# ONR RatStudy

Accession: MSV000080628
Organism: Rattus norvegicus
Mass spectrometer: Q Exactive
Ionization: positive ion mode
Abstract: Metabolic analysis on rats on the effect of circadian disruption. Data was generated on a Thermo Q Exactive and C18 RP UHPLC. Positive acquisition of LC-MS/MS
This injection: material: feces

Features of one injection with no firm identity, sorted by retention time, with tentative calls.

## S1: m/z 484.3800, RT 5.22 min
57.0704 23 C4H9+
71.0858 29 C5H11+
73.0650 6 C4H9O+
85.1013 26 C6H13+
89.0598 100 C4H9O2+
95.0856 6 C7H11+
117.0911 5 C6H13O2+
133.0859 56 C6H13O3+
177.1120 14 C8H17O4+
229.2166 8 C14H29O2+
313.2728 10
327.2018 8 C14H31O8+
447.3471 6
467.3603 15 C24H51O8+ (loss of NH3)
Call: [M+NH4]+ of C24H50O8; a weak lead is CCCCCCCCCCOCCOCCOCCOCCOCCOCCOCCO or something close to it. (p = 0.67).
Ranked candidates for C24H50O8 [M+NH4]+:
CCCCCCCCCCOCCOCCOCCOCCOCCOCCOCCO (0.67)
something else (0.33)

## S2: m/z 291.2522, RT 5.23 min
57.0703 24 C4H9+
71.0858 28 C5H11+
81.0700 6 C6H9+
85.1013 24 C6H13+
89.0597 100
90.0630 5
95.0855 9 C7H11+
107.0702 5 C4H11O3+
109.1012 9 C8H13+
121.1012 7 C9H13+
133.0860 16
149.0960 22
149.1329 5 C11H17+
151.0965 23 C6H15O4+
Call: [M+H]+ of C16H34O4; a weak lead is 2-[2-(2-decoxyethoxy)ethoxy]ethanol, CCCCCCCCCCOCCOCCOCCO or something close to it. (p = 0.66).
Ranked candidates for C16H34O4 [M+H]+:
2-[2-(2-decoxyethoxy)ethoxy]ethanol, CCCCCCCCCCOCCOCCOCCO (0.66)
2-[2-(2-decan-2-yloxyethoxy)ethoxy]ethanol, CCCCCCCCC(C)OCCOCCOCCO (0.07)
something else (0.27)

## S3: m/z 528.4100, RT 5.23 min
57.0703 23 C4H9+
71.0858 25 C5H11+
81.0700 13 C6H9+
83.0856 6 C6H11+
85.1013 23 C6H13+
87.0440 6 C4H7O2+
89.0597 100 C4H9O2+
107.0855 7 C8H11+
109.1011 6 C8H13+
133.0857 56 C6H13O3+
177.1118 14 C8H17O4+
187.1120 7 C13H15O+
229.2151 7 C14H29O2+
315.1954 6
Call: [M+NH4]+ of C26H54O9; a weak lead is CCCCCCCCCCOCCOCCOCCOCCOCCOCCOCCOCCO or something close to it. (p = 0.68).
Ranked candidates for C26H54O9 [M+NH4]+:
CCCCCCCCCCOCCOCCOCCOCCOCCOCCOCCOCCO (0.68)
something else (0.32)

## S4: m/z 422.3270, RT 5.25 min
95.0856 27 C7H11+
109.1010 30 C8H13+
145.1010 39 C11H13+
149.1322 22 C11H17+
215.1797 24 C16H23+
309.2567 100 C23H33+
310.2596 23
337.2516 28 C24H33O+ (loss of CH11NO3)
355.2631 75 C24H35O2+ (loss of CH9NO2)
356.2665 23
369.2793 23 C25H37O2+ (loss of 2 H2O + NH3)
373.2732 64 C24H37O3+ (loss of CH7NO)
374.2762 25
405.2996 60 C25H41O4+ (loss of NH3)
Call: [M+NH4]+ of C25H40O4; probably methyl (3alpha)-3-hydroxy-12-oxocholan-24-oate, COC(=O)CCC(C)C1CCC2C3CCC4CC(O)CCC4(C)C3CC(=O)C12C or a near isomer. (p = 0.89).
Ranked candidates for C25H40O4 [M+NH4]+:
methyl (3alpha)-3-hydroxy-12-oxocholan-24-oate, COC(=O)CCC(C)C1CCC2C3CCC4CC(O)CCC4(C)C3CC(=O)C12C (0.35)
COC1CCC2(C)C(CCC3C2CC(=O)C2(C)C(C(C)CCC(=O)O)CCC32)C1 (0.09)
COC(=O)CCC(C)C1CCC2C3CCC4CCCCC4(C)C3C(O)C(=O)C12C (0.03)
something else (0.53)

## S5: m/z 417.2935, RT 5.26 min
59.0496 13 C3H7O+
69.0701 4 C5H9+
81.0700 8 C6H9+
95.0855 7 C7H11+
109.1012 6 C8H13+
119.0855 5 C9H11+
149.0961 30 C10H13O+
165.0910 100 C10H13O2+
166.0944 11
177.0909 8 C11H13O2+
191.1064 6 C12H15O2+
205.1225 10 C13H17O2+
399.2841 6 C21H39N2O5+ (loss of H2O)
417.2908 5
Call: C21H41N2O6+; most likely C21H40N2O6 as [M+H]+. No structure assigned. A better scan would help confirm this. (p = 0.70).
Ranked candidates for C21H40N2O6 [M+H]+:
CCCCCCCCCCCCCC(O)CC(=O)NCC(=O)NC(CO)C(=O)O (in silico) (0.08)
CC(C)CCCCCCCCCCC(O)CC(=O)NCC(=O)NC(CO)C(=O)O (in silico) (0.03)
something else (0.89)

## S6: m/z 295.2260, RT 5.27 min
67.0546 38 C5H7+
69.0702 29 C5H9+
71.0858 35 C5H11+
81.0700 46 C6H9+
93.0699 39 C7H9+
95.0491 27 C6H7O+
95.0855 30 C7H11+
99.0804 27 C6H11O+
105.0698 24 C8H9+
107.0855 33 C8H11+
133.1010 26 C10H13+
151.1116 56 C10H15O+
179.1431 26 C12H19O+
277.2156 100 C18H29O2+ (loss of H2O)
Call: C18H31O3+; most likely C18H30O3 as [M+H]+. No structure assigned. Class: Fatty Acyls. (p = 0.99)

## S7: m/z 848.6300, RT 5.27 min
57.0339 10 C3H5O+
59.0496 100 C3H7O+
99.0804 2
115.0753 8 C6H11O2+
117.0909 39 C6H13O2+
175.1332 14 C9H19O3+
233.1741 2
447.3456 3
Call: Likely CC(O)COC(C)COC(C)COC(C)COC(C)COC(C)COC(C)COC(C)COC(C)COC(C)COC(C)COC(C)COC(C)COC(C)CO (C42H86O15, [M+NH4]+). (p = 0.78).
Ranked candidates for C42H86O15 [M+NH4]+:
CC(O)COC(C)COC(C)COC(C)COC(C)COC(C)COC(C)COC(C)COC(C)COC(C)COC(C)COC(C)COC(C)COC(C)CO (0.78)
something else (0.22)

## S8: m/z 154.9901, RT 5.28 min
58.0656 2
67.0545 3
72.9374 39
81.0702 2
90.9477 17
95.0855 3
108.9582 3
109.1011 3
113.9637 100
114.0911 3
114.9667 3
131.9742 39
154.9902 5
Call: Likely inorganic or metal-containing ion. (p = 0.80)

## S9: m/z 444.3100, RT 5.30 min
57.0703 20 C4H9+
81.0700 15 C6H9+
83.0856 13 C6H11+
95.0857 16 C7H11+
101.0962 10 C6H13O+
109.1011 15 C8H13+
149.0961 100 C10H13O+
150.0993 12
165.0910 65 C10H13O2+
166.0941 9
199.0727 34 C6H16O5P+
205.1223 11 C13H17O2+
299.1610 31 C12H28O6P+
399.2502 16 C18H40O7P+ (loss of C2H7N)
Call: C20H47NO7P+; most likely C20H43O7P as [M+NH4]+. No structure assigned. A better scan would help confirm this. (p = 0.78)

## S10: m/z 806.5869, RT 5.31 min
57.0703 29 C4H9+
71.0858 25 C5H11+
73.0289 3
73.0650 4 C4H9O+
85.1016 17 C6H13+
87.0440 16 C4H7O2+
89.0597 100 C4H9O2+
117.0909 12 C6H13O2+
133.0859 58 C6H13O3+
177.1120 16 C8H17O4+
243.2322 3
287.2560 4
341.2089 3
545.1019 3
Call: [M+NH4]+ of C39H80O15; a weak lead is CCCCCCCCCCCOCCOCCOCCOCCOCCOCCOCCOCCOCCOCCOCCOCCOCCOCCO or something close to it. (p = 0.52).
Ranked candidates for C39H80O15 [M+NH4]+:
CCCCCCCCCCCOCCOCCOCCOCCOCCOCCOCCOCCOCCOCCOCCOCCOCCOCCO (0.38)
something else (0.62)

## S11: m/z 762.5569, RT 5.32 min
57.0704 25 C4H9+
71.0857 18 C5H11+
73.0651 8 C4H9O+
85.1013 21 C6H13+
87.0440 10 C4H7O2+
89.0597 100 C4H9O2+
90.0630 6
97.1013 2
117.0911 8 C6H13O2+
133.0858 52 C6H13O3+
177.1118 12 C8H17O4+
243.2311 6 C15H31O2+
287.2589 2
447.3498 4
Call: C37H80NO14+; most likely C37H76O14 as [M+NH4]+. No structure assigned. (p = 0.87).
Ranked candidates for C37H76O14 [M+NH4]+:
CCCCCCCCCCCOCCOCCOCCOCCOCCOCCOCCOCCOCCOCCOCCOCCOCCO (0.46)
something else (0.54)

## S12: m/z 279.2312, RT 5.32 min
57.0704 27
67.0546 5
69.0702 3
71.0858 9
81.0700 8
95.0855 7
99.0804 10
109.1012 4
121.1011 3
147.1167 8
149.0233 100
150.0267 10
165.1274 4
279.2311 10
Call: Composition C18H31O2+; not identified further. Much of the strong signal is not assigned to this ion.

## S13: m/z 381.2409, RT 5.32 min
57.0704 26 C4H9+
69.0703 34 C5H9+
71.0859 27 C5H11+
81.0700 26 C6H9+
95.0857 24 C7H11+
103.0389 36 C4H7O3+
109.1012 24 C8H13+
123.1168 22 C9H15+
129.0477 44
145.0427 54
155.1429 22 C10H19O+
185.1532 44 C11H21O2+
341.2079 26 C15H34O6P+ (loss of C3H4)
381.2421 100 C18H38O6P+ precursor
Call: Tentative composition C18H38O6P+. Another ion of the same compound would help confirm this. (p = 0.63)

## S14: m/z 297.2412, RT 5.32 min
67.0546 43 C5H7+
69.0702 29 C5H9+
71.0858 90 C5H11+
81.0700 91 C6H9+
93.0699 28 C7H9+
95.0855 86 C7H11+
99.0804 96 C6H11O+
109.1011 48 C8H13+
121.1011 34 C9H13+
147.1167 65 C11H15+
261.2209 34 C18H29O+ (loss of 2 H2O)
278.2472 77
279.2292 100
280.2339 25
Call: Composition C18H33O3+; not identified further. (p = 1.00)

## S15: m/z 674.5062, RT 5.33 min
57.0704 24 C4H9+
71.0858 23 C5H11+
73.0651 9 C4H9O+
85.1013 20 C6H13+
87.0442 11 C4H7O2+
89.0598 100 C4H9O2+
97.1013 5 C7H13+
117.0909 8 C6H13O2+
133.0858 51 C6H13O3+
177.1122 16 C8H17O4+
243.2316 6 C15H31O2+
287.2579 4
357.2026 4
447.3474 4
Call: [M+NH4]+ of C33H68O12; a weak lead is CCCCCCCCCCCOCCOCCOCCOCCOCCOCCOCCOCCOCCOCCOCCO or something close to it. Class: Organooxygen compounds. (p = 0.65).
Ranked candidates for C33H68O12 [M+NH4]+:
CCCCCCCCCCCOCCOCCOCCOCCOCCOCCOCCOCCOCCOCCOCCO (0.65)
something else (0.35)

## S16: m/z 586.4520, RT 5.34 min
57.0703 23 C4H9+
71.0858 21 C5H11+
73.0650 7 C4H9O+
85.1012 22 C6H13+
87.0441 7 C4H7O2+
89.0597 100 C4H9O2+
99.1166 4 C7H15+
117.0910 7 C6H13O2+
133.0858 51 C6H13O3+
177.1124 18 C8H17O4+
243.2315 5 C15H31O2+
299.1388 5
447.3448 4
569.4281 4 C29H61O10+ (loss of NH3)
Call: [M+NH4]+ of C29H60O10; a weak lead is CCCCCCCCCCCOCCOCCOCCOCCOCCOCCOCCOCCOCCO or something close to it. (p = 0.51).
Ranked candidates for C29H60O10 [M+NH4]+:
CCCCCCCCCCCOCCOCCOCCOCCOCCOCCOCCOCCOCCO (0.51)
something else (0.49)

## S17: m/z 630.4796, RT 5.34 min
57.0703 23 C4H9+
71.0858 18 C5H11+
73.0650 9 C4H9O+
85.1013 20 C6H13+
87.0440 11 C4H7O2+
89.0598 100 C4H9O2+
98.9842 22
109.0284 18 C6H5O2+
133.0858 51 C6H13O3+
155.0101 10
177.1122 16 C8H17O4+
207.0053 17
281.0417 9
317.0627 8
Call: [M+NH4]+ of C31H64O11; a weak lead is CCCCCCCCCCCOCCOCCOCCOCCOCCOCCOCCOCCOCCOCCO or something close to it. Class: Organooxygen compounds. (p = 0.56).
Ranked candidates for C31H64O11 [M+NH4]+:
CCCCCCCCCCCOCCOCCOCCOCCOCCOCCOCCOCCOCCOCCO (0.56)
something else (0.44)

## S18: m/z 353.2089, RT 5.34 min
57.0704 9 C4H9+
67.0546 7 C5H7+
69.0702 10 C5H9+
71.0858 6 C5H11+
81.0699 11 C6H9+
95.0854 15 C7H11+
109.1011 11 C8H13+
121.1011 8 C9H13+
123.1170 9 C9H15+
185.1534 9 C11H21O2+
230.1404 22
335.2578 10
336.3265 6
353.2089 100 C21H30NaO3+ precursor
Call: Tentative composition C21H30NaO3+. (p = 0.76)

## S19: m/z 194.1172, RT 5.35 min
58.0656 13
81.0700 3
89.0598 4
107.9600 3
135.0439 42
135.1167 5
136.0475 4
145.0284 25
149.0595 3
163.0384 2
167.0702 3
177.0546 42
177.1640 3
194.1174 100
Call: Tentative composition C11H16NO2+.

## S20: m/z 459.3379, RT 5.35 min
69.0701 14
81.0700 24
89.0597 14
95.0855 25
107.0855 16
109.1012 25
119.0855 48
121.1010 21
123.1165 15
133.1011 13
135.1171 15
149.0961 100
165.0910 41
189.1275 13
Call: Fragments with one fitting formula: 135.1171 C10H15+, 133.1011 C10H13+, 123.1165 C9H15+, 121.1010 C9H13+, 119.0855 C9H11+, 109.1012 C8H13+, 107.0855 C8H11+, 95.0855 C7H11+, 89.0597 C4H9O2+, 81.0700 C6H9+, 69.0701 C5H9+.

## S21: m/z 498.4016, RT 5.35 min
57.0704 23 C4H9+
70.0654 8
71.0858 22 C5H11+
73.0650 6 C4H9O+
85.1013 20 C6H13+
89.0598 100 C4H9O2+
90.0629 4
117.0910 5 C6H13O2+
133.0858 53 C6H13O3+
177.1121 14 C8H17O4+
243.2316 6 C15H31O2+
327.2010 10 C14H31O8+
447.3461 4
481.3735 8 C25H53O8+ (loss of NH3)
Call: [M+NH4]+ of C25H52O8; a weak lead is CCCCCCCCCCCOCCOCCOCCOCCOCCOCCOCCO or something close to it. Class: Organooxygen compounds. (p = 0.52).
Ranked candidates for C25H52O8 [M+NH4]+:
CCCCCCCCCCOCC(C)OCCOCCOCCOCCOCCOCCO (0.30)
CCCCCCCCCCCOCCOCCOCCOCCOCCOCCOCCO (0.12)
something else (0.58)

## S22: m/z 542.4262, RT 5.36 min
57.0704 22 C4H9+
71.0858 20 C5H11+
73.0651 6 C4H9O+
85.1013 24 C6H13+
87.0442 7 C4H7O2+
89.0598 100 C4H9O2+
117.0911 5 C6H13O2+
133.0859 54 C6H13O3+
177.1122 17 C8H17O4+
239.1066 11
243.2317 6 C15H31O2+
253.1949 4 C19H25+
299.2002 7
525.3978 6 C27H57O9+ (loss of NH3)
Call: [M+NH4]+ of C27H56O9; a weak lead is CCCCCCCCCCCOCCOCCOCCOCCOCCOCCOCCOCCO or something close to it. Class: Organooxygen compounds. (p = 0.58).
Ranked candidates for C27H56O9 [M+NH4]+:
CCCCCCCCCCCOCCOCCOCCOCCOCCOCCOCCOCCO (0.58)
something else (0.42)

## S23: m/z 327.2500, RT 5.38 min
57.0704 6 C4H9+
69.0702 11 C5H9+
71.0858 6 C5H11+
81.0700 7 C6H9+
83.0857 7 C6H11+
85.1010 5 C6H13+
95.0159 14
95.0856 9 C7H11+
98.9841 9
109.1008 8 C8H13+
277.2163 9 C18H29O2+ (loss of CH6O2)
295.2261 17 C18H31O3+ (loss of CH4O)
310.3100 6
327.2503 100 C19H35O4+ precursor
Call: Tentative composition C19H35O4+. A better scan would help confirm this. (p = 0.60)

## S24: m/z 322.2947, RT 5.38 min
57.0704 29 C4H9+
69.0703 7 C5H9+
71.0858 28 C5H11+
81.0700 9 C6H9+
83.0858 6 C6H11+
85.1013 19 C6H13+
89.0598 100
95.0855 8 C7H11+
107.0703 9 C4H11O3+
109.1011 8 C8H13+
133.0859 24
151.0965 93 C6H15O4+
152.0999 9
305.2691 18 C17H37O4+ (loss of NH3)
Call: [M+NH4]+ of C17H36O4; probably 2-[2-(2-undecoxyethoxy)ethoxy]ethanol, CCCCCCCCCCCOCCOCCOCCO or a near isomer. (p = 0.70).
Ranked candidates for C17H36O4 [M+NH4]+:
2-[2-(2-undecoxyethoxy)ethoxy]ethanol, CCCCCCCCCCCOCCOCCOCCO (0.70)
something else (0.30)

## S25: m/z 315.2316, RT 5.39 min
95.0855 26 C7H11+
109.1012 67 C8H13+
121.1009 22 C9H13+
123.1169 30 C9H15+
131.0855 47 C10H11+
133.1011 70 C10H13+
149.0599 43 C9H9O2+
159.1169 24 C12H15+
173.1324 96 C13H17+
187.1117 100 C13H15O+
199.1481 25 C15H19+
255.2105 65 C19H27+ (loss of C2H4O2)
269.1896 42 C19H25O+ (loss of C2H6O)
315.2315 47 C21H31O2+ precursor
Call: [M+H]+ of C21H30O2; a weak lead is Methyl dehydroabietate, COC(=O)C1(C)CCCC2(C)c3ccc(C(C)C)cc3CCC12 or something close to it. (p = 0.50).
Ranked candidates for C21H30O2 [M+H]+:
Methyl dehydroabietate, COC(=O)C1(C)CCCC2(C)c3ccc(C(C)C)cc3CCC12 (0.38)
something else (0.62)

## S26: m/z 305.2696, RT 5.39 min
57.0704 34 C4H9+
58.0656 34
69.0702 14 C5H9+
71.0858 26 C5H11+
81.0700 15 C6H9+
85.1012 20 C6H13+
89.0598 79
91.0543 75 C7H7+
95.0856 17 C7H11+
121.1012 15 C9H13+
133.0855 15
151.0967 29 C6H15O4+
180.1019 100
212.2373 34
Call: C17H37O4+; most likely C17H36O4 as [M+H]+. No structure assigned. A better scan would help confirm this. (p = 0.75).
Ranked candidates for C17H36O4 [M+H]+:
2-[2-(2-undecoxyethoxy)ethoxy]ethanol, CCCCCCCCCCCOCCOCCOCCO (0.49)
2-[2-[2-(2-methyldecoxy)ethoxy]ethoxy]ethanol, CCCCCCCCC(C)COCCOCCOCCO (0.03)
something else (0.48)

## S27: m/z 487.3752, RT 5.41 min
81.0701 6 C6H9+
89.0596 8
95.0855 7 C7H11+
109.1014 9 C8H13+
133.0861 5
135.1163 6 C10H15+
142.9384 11
202.9617 5
220.9721 7
245.1535 7 C16H21O2+
281.2258 8 C21H29+
327.2315 24 C22H31O2+
445.2031 6
487.3776 100 C31H51O4+ precursor
Call: Tentative composition C31H51O4+. A better scan would help confirm this. (p = 0.69)

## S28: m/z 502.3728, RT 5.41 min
57.0702 16 C4H9+
71.0859 36 C5H11+
85.1012 28 C6H13+
89.0598 100
109.1012 17 C8H13+
121.0647 46 C8H9O+
133.0860 64
165.0911 31 C10H13O2+
177.1123 18
291.2315 26
359.2062 41 C18H31O7+
435.2471 31
483.3470 28
485.3536 19
Call: [M+NH4]+ of C27H48O7; a weak lead is CCCCCCCCCc1ccc(OCCOCCOCCOCCOCCOCCO)cc1 or something close to it. (p = 0.51).
Ranked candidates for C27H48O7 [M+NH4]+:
CCCCCCC(C)(C)c1ccc(OCCOCCOCCOCCOCCOCCO)cc1 (0.21)
CCCCCCCCCc1ccc(OCCOCCOCCOCCOCCOCCO)cc1 (0.14)
something else (0.65)

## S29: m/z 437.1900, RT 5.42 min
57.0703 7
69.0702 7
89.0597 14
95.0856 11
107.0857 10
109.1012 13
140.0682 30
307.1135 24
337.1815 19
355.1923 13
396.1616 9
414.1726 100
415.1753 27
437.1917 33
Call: Fragments with one fitting formula: 109.1012 C8H13+, 107.0857 C8H11+, 95.0856 C7H11+, 89.0597 C4H9O2+, 69.0702 C5H9+, 57.0703 C4H9+.
